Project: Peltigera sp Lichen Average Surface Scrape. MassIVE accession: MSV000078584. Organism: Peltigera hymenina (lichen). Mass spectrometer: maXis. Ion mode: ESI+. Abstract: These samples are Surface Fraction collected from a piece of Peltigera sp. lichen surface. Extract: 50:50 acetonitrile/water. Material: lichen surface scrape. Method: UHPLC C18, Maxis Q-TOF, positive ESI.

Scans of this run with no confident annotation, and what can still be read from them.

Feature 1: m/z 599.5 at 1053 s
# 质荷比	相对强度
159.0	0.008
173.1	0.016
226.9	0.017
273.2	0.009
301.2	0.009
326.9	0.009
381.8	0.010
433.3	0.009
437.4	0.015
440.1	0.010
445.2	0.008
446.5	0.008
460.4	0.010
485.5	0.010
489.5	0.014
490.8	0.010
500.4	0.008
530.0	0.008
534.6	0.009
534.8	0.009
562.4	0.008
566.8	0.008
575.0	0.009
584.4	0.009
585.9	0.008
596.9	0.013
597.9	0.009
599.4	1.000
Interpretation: Best ion formula, uncertain: C32H64NaO8+. Another ion of the same compound would help confirm this.

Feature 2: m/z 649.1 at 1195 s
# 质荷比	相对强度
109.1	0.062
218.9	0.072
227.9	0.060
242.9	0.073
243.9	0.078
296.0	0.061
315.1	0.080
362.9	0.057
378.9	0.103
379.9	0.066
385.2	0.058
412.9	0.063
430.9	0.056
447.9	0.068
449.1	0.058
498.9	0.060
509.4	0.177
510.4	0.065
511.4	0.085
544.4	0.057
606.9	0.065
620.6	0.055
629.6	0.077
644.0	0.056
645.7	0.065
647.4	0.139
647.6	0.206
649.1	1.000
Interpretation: Likely inorganic or metal-containing ion. (p = 0.65)

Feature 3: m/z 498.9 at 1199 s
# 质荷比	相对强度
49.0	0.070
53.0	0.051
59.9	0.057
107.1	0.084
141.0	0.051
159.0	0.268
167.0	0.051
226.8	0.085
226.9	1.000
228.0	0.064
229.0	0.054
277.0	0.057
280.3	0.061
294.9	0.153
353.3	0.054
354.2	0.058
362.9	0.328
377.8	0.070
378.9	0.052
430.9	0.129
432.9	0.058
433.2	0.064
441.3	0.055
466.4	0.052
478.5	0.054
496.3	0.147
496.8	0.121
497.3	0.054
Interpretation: Likely inorganic or metal-containing ion. (p = 0.65)

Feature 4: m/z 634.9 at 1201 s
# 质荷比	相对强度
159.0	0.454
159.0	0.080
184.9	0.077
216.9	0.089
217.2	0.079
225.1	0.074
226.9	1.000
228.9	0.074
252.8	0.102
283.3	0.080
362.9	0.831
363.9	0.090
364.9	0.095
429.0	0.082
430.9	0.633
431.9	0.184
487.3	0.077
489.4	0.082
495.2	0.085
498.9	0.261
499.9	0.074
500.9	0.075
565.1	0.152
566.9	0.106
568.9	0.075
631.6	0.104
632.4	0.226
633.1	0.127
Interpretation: Likely inorganic or metal-containing ion. (p = 0.65)
